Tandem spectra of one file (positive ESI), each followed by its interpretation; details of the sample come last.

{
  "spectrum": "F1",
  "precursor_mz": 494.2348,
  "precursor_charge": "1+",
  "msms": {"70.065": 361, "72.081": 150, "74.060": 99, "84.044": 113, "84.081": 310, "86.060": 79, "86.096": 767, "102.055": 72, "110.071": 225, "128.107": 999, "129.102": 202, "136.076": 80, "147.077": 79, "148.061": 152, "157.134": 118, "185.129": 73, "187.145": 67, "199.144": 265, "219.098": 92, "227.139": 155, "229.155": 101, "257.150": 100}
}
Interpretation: Fragments with one fitting formula: 157.134 C8H17N2O+, 148.061 C5H10NO4+, 147.077 C5H11N2O3+, 136.076 C8H10NO+, 129.102 C6H13N2O+, 128.107 C7H14NO+, 110.071 C5H8N3+, 102.055 C4H8NO2+, 86.096 C5H12N+, 86.060 C4H8NO+, 84.081 C5H10N+, 84.044 C4H6NO+, 74.060 C3H8NO+, 72.081 C4H10N+, 70.065 C4H8N+. Possible markers: 110.071 (histidine immonium), 86.096 (leucine or isoleucine immonium), 84.081 (lysine or pipecolate immonium). Formula candidates: C20H36N3O11+ (100% of fragment height). RT = 81 s

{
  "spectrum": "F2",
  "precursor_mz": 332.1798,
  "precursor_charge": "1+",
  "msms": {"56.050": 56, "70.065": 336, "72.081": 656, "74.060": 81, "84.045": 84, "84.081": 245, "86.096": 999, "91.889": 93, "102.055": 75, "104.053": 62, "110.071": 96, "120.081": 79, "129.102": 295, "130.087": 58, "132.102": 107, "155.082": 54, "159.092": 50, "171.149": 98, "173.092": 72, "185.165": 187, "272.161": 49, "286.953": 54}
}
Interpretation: Fragments with one fitting formula: 173.092 C7H13N2O3+, 155.082 C7H11N2O2+, 132.102 C6H14NO2+, 130.087 C6H12NO2+, 129.102 C6H13N2O+, 120.081 C8H10N+, 110.071 C5H8N3+, 102.055 C4H8NO2+, 86.096 C5H12N+, 84.081 C5H10N+, 84.045 C4H6NO+, 74.060 C3H8NO+, 72.081 C4H10N+, 70.065 C4H8N+, 56.050 C3H6N+. Possible markers: 86.096 (leucine or isoleucine immonium), 84.081 (lysine or pipecolate immonium), 70.065 (proline immonium). RT = 99 s

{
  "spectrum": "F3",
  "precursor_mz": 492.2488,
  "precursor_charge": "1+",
  "msms": {"56.050": [98, "C3H6N+"], "70.065": [685, "C4H8N+"], "72.081": [274, "C4H10N+"], "74.060": [356, "C3H8NO+"], "84.044": [171, "C4H6NO+"], "84.081": [320, "C5H10N+"], "86.097": [999, "C5H12N+"], "87.100": 56, "101.071": [51, "C4H9N2O+"], "104.053": [147, "C4H10NS+"], "110.071": [145, "C5H8N3+"], "116.071": [88, "C5H10NO2+"], "119.082": [353, "C4H11N2O2+"], "120.081": [178, "C8H10N+"], "129.102": [366, "C6H13N2O+"], "136.076": [80, "C8H10NO+"], "150.059": [50, "C5H12NO2S+"], "195.077": [137, "C9H11N2O3+"], "207.080": 52, "230.113": [438, "C9H16N3O4+"], "263.142": 57, "286.140": [65, "C12H20N3O5+"]}
}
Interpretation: Likely formula C20H37N5O7S ([M+H]+, ion C20H38N5O7S+). A better scan would help confirm this. (p = 0.87). RT = 133 s.
Ranked candidates for C20H37N5O7S [M+H]+: CSCCC(NC(=O)C(CC(C)C)NC(=O)C(CCC(N)=O)NC(=O)C(N)C(C)O)C(=O)O (in silico) 0.09 | CCC(C)C(NC(=O)C(CCC(N)=O)NC(=O)C(N)C(C)O)C(=O)NC(CCSC)C(=O)O (in silico) 0.05 | other 0.86

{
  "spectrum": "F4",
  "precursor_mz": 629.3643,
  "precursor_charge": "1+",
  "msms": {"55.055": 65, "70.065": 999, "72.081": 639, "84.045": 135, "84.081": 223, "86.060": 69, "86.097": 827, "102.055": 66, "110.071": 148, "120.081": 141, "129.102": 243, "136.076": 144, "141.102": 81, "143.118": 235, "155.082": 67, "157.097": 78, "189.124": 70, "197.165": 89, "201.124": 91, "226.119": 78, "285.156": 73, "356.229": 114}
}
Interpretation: Formula candidates: C31H53N2O11+ (92% of fragment height). Under C31H53N2O11+: fragments: 356.229 C15H34NO8+, 285.156 C11H25O8+, 201.124 C9H17N2O3+, 197.165 C11H21N2O+, 189.124 C8H17N2O3+, 157.097 C7H13N2O2+, 155.082 C7H11N2O2+, 143.118 C7H15N2O+, 141.102 C7H13N2O+, 136.076 C8H10NO+, 129.102 C6H13N2O+, 120.081 C8H10N+, 102.055 C4H8NO2+, 86.097 C5H12N+, 86.060 C4H8NO+, 84.081 C5H10N+, 84.045 C4H6NO+, 72.081 C4H10N+, 70.065 C4H8N+, 55.055 C4H7+. RT = 169 s

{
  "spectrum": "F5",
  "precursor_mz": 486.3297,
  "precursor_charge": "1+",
  "msms": {"70.065": [176, "C4H8N+"], "72.081": [173, "C4H10N+"], "84.045": [56, "C4H6NO+"], "84.081": [85, "C5H10N+"], "86.096": [999, "C5H12N+"], "87.100": 82, "91.890": 35, "110.072": [56, "C5H8N3+"], "120.081": [76, "C8H10N+"], "129.103": [138, "C6H13N2O+"], "130.065": [48, "C9H8N+"], "132.102": [69, "C6H14NO2+"], "143.118": [85, "C7H15N2O+"], "159.092": [63, "C10H11N2+"], "193.863": 35, "199.181": [45, "C11H23N2O+"], "215.139": [86, "C10H19N2O3+"], "242.150": [67, "C11H20N3O3+"], "243.135": [90, "C11H19N2O4+"], "245.186": [88, "C12H25N2O3+"], "318.182": 61, "327.240": [43, "C16H31N4O3+"]}
}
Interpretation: Likely formula C23H43N5O6 ([M+H]+, ion C23H44N5O6+). (p = 0.86). RT = 182 s

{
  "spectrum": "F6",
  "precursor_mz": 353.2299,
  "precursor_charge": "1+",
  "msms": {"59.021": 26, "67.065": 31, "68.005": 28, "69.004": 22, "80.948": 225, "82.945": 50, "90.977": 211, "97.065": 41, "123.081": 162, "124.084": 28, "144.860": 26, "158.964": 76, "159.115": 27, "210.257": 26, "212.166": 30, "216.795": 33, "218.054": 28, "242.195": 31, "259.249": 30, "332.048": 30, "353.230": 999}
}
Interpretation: Composition C18H34NaO5+; not identified further. This ion alone may not settle the call. RT = 248 s

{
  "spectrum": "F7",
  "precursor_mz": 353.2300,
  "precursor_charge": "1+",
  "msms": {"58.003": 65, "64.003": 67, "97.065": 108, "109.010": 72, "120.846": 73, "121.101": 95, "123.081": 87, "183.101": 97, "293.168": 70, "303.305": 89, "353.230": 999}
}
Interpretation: Ion formula probably C18H34NaO5+. This ion alone may not settle the call. RT = 290 s

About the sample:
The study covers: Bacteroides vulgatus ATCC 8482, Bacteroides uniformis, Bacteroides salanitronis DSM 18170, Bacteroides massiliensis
MS platform: Q Exactive
Preparation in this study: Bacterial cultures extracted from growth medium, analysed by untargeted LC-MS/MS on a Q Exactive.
This injection: strain: Fusobacterium mortiferum; time: 0 h; treatment: bile acids added; material: bacterial culture
Dataset: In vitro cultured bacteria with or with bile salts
